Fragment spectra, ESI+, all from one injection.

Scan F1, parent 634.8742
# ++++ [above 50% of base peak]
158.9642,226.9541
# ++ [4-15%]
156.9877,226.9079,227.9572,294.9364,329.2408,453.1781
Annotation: Reads as inorganic or metal-containing ion. RT 11.2 min.

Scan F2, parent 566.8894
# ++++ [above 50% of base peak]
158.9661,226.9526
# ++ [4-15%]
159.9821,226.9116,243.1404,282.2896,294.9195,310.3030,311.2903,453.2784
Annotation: Reads as inorganic or metal-containing ion. RT 10.7 min.

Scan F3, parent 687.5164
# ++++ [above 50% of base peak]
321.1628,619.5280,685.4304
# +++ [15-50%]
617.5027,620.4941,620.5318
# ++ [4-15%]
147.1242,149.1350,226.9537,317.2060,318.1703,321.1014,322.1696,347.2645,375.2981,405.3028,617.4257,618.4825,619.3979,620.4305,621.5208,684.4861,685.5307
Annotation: Reads as inorganic or metal-containing ion. A better scan would help confirm this. RT 10.8 min.

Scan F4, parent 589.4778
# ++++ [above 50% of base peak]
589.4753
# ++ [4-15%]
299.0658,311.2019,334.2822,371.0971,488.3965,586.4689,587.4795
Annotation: Ion formula C35H66NaO5+; adduct and structure open. A better scan would help confirm this. RT 9.8 min.

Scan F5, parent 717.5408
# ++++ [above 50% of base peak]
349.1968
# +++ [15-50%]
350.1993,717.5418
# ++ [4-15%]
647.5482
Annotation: Ion C45H74NaO5+, likely [M+Na]+ of C45H74O5; structure open. RT 11.9 min.

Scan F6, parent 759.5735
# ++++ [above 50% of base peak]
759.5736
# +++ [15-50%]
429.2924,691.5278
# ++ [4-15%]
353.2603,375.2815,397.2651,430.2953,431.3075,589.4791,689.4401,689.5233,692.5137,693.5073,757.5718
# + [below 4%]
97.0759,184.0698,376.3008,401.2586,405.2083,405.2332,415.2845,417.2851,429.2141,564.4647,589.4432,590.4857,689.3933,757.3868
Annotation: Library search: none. Formula: undetermined. RT 9.8 min.

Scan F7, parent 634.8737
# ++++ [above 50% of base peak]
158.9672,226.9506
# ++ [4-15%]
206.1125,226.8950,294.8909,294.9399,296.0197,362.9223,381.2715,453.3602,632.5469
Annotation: Reads as inorganic or metal-containing ion. RT 10.7 min.

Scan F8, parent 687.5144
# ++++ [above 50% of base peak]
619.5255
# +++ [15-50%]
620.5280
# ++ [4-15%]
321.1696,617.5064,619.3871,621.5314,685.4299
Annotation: Reads as inorganic or metal-containing ion. RT 10.8 min.

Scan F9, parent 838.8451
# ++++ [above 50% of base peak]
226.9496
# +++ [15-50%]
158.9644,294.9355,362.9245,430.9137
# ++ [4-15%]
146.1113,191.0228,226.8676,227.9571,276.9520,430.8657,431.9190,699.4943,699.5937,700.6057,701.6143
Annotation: Probably not a sample metabolite as such: salt cluster ion, C12H8O20F6Na11+. RT 12.0 min.

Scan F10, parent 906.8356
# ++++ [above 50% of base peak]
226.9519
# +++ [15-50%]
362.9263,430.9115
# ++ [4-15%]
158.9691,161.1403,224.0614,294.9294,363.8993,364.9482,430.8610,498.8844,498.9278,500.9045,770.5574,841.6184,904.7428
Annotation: Probably not a sample metabolite as such: salt cluster ion, C13H13O26Na14+. A better scan would help confirm this. RT 11.4 min.

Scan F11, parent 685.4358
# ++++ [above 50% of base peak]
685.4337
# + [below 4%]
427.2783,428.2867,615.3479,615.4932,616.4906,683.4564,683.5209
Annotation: Ion formula C42H63NaO4P+; adduct and structure open. Another ion of the same compound would help confirm this. RT 9.8 min.

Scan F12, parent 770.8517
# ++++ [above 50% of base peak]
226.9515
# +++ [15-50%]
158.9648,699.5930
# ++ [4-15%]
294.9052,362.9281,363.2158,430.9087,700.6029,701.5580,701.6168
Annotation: Probably not a sample metabolite as such: salt cluster ion, C11H7O18F6Na10+. RT 11.9 min.

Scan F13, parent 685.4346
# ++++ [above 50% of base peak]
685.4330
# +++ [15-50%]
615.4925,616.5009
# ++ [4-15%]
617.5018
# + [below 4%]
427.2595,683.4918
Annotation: Ion formula C42H63NaO4P+; adduct and structure open. Another ion of the same compound would help confirm this. RT 9.9 min.

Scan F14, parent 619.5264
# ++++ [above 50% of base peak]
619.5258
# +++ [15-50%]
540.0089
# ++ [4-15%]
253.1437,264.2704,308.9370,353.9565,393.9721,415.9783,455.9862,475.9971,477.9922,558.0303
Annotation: Ion formula probably C39H71O5+. Another ion of the same compound would help confirm this. RT 10.8 min.

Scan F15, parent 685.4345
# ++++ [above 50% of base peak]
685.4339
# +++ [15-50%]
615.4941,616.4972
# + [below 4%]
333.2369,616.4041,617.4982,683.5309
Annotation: Ion formula C42H63NaO4P+; adduct and structure open. Another ion of the same compound would help confirm this. RT 9.9 min.

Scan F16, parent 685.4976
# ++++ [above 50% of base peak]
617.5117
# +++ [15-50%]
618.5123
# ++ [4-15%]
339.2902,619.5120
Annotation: Reads as siloxane background ion. A better scan would help confirm this. RT 10.4 min.

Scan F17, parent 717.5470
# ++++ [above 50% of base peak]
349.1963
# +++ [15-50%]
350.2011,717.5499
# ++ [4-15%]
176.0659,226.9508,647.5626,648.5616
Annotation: Ion C45H74NaO5+, likely [M+Na]+ of C45H74O5; structure open. RT 11.9 min.

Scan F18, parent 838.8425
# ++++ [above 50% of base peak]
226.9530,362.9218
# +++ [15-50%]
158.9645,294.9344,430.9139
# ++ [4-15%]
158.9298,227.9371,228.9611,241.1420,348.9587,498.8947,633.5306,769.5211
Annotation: Probably not a sample metabolite as such: salt cluster ion, C12H8O20F6Na11+. RT 11.3 min.

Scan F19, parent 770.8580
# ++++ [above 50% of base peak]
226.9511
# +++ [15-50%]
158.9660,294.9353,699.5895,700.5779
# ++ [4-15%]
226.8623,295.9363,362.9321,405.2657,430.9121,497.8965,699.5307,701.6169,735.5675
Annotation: Probably not a sample metabolite as such: salt cluster ion, C11H7O18F6Na10+. RT 11.9 min.

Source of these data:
Source given for the study: animalia
Acquired on: maXis
Preparation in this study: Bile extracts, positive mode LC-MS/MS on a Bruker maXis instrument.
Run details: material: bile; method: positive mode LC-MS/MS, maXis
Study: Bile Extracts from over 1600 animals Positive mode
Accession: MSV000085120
